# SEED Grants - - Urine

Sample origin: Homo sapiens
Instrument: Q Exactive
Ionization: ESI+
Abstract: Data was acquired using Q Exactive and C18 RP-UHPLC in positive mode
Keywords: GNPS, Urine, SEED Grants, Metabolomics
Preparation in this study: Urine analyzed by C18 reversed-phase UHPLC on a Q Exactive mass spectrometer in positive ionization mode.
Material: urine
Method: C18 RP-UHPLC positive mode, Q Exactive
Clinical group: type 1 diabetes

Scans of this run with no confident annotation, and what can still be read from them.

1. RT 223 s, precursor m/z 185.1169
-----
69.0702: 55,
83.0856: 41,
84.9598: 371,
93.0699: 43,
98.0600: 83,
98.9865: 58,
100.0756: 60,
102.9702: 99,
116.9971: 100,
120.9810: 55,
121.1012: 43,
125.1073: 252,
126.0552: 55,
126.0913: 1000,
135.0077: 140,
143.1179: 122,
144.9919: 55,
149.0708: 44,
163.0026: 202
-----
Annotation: Tentative composition C10H17O3+. Much of the strong signal is not assigned to this ion.

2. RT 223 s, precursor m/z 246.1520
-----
61.0111: 57 C2H5S+ (loss of C10H19NO2),
67.0546: 130 C5H7+ (loss of C7H17NO2S),
69.0702: 55 C5H9+ (loss of C7H15NO2S),
81.0700: 113 C6H9+ (loss of C6H15NO2S),
84.9598: 62,
91.0542: 76 C7H7+ (loss of C5H17NO2S),
93.0699: 46 C7H9+ (loss of C5H15NO2S),
105.0701: 75 C8H9+ (loss of C4H15NO2S),
107.0855: 223 C8H11+ (loss of C4H13NO2S),
109.1012: 1000 C8H13+ (loss of C4H11NO2S),
123.1169: 89 C9H15+ (loss of C3H9NO2S),
133.1012: 304 C10H13+ (loss of C2H11NO2S),
144.9922: 94,
151.1118: 158 C10H15O+ (loss of C2H9NOS),
163.0027: 291,
171.0443: 43,
229.1257: 267 C12H21O2S+ (loss of NH3)
-----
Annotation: C12H24NO2S+; most likely C12H20O2S as [M+NH4]+. No structure assigned.

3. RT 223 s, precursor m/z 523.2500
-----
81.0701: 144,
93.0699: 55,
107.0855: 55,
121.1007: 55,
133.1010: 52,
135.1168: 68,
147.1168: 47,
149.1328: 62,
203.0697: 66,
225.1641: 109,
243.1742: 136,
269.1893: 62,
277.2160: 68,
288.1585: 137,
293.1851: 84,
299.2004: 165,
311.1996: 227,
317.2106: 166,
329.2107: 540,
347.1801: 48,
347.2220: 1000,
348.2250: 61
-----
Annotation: By mass alone: 149.1328 C11H17+, 135.1168 C10H15+, 133.1010 C10H13+, 121.1007 C9H13+, 107.0855 C8H11+, 93.0699 C7H9+, 81.0701 C6H9+. Candidate ion formulas, none certain: C22H39N2O12+ (score 0.30, explains 95%). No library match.

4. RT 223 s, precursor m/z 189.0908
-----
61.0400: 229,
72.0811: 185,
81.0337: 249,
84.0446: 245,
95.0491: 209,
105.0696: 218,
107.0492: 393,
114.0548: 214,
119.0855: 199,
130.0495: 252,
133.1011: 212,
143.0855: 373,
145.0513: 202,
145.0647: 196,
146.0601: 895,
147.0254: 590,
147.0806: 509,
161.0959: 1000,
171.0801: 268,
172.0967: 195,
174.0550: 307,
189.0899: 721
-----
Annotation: Tentative composition C12H13O2+.

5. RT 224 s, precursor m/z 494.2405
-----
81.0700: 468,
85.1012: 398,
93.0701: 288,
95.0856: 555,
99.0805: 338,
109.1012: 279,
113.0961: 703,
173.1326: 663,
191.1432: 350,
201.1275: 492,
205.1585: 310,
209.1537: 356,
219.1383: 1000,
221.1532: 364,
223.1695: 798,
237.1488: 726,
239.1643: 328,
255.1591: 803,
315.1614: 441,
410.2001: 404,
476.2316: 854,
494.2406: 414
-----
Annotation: Mass differences fit H2O to 476.2316. By mass alone: 173.1326 C13H17+, 113.0961 C7H13O+, 109.1012 C8H13+, 99.0805 C6H11O+, 95.0856 C7H11+, 93.0701 C7H9+, 85.1012 C6H13+, 81.0700 C6H9+. Candidate ion formulas, none certain: C22H40NO9S+ (score 0.35, explains 100%). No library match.

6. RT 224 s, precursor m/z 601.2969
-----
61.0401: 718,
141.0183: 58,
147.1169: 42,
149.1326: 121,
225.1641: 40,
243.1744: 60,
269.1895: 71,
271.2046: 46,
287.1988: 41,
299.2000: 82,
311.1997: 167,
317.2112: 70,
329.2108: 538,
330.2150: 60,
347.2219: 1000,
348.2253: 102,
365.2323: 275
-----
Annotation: By mass alone: 149.1326 C11H17+, 141.0183 C6H5O4+. Candidate ion formulas, none certain: C28H45N2O12+ (score 0.17, explains 95%). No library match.

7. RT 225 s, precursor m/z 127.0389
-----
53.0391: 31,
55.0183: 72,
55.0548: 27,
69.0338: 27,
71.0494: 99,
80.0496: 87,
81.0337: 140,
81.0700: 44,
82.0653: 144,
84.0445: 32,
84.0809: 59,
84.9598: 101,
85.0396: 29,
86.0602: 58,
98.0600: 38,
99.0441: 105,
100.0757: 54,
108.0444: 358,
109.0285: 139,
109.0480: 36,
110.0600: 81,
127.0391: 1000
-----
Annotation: Mass differences fit H2O to 109.0285, CO to 99.0441, CH2O2 to 81.0337. By mass alone: 109.0285 C6H5O2+, 99.0441 C5H7O2+, 85.0396 C3H5N2O+, 81.0337 C5H5O+, 71.0494 C4H7O+, 69.0338 C4H5O+, 55.0548 C4H7+, 55.0183 C3H3O+, 53.0391 C4H5+. No formula scored well. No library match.

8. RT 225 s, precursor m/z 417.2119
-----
57.0704: 72 C4H9+,
71.0858: 96 C5H11+,
81.0700: 50 C6H9+,
85.1013: 94 C6H13+,
93.0699: 74 C7H9+,
95.0855: 69 C7H11+,
99.0805: 132 C6H11O+,
107.0854: 62 C8H11+,
109.1013: 42 C8H13+,
113.0961: 149 C7H13O+,
121.1012: 84 C9H13+,
135.0804: 51 C9H11O+,
139.1117: 142 C9H15O+,
149.0234: 1000 C8H5O3+,
150.0268: 150,
163.1484: 61 C12H19+,
167.0339: 83 C8H7O4+,
187.1482: 65 C14H19+,
205.1587: 178 C14H21O+,
223.0968: 142 C12H15O4+ (loss of C8H18O5),
223.1693: 330 C14H23O2+ (loss of C6H10O7)
-----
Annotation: Tentative composition C20H33O9+.
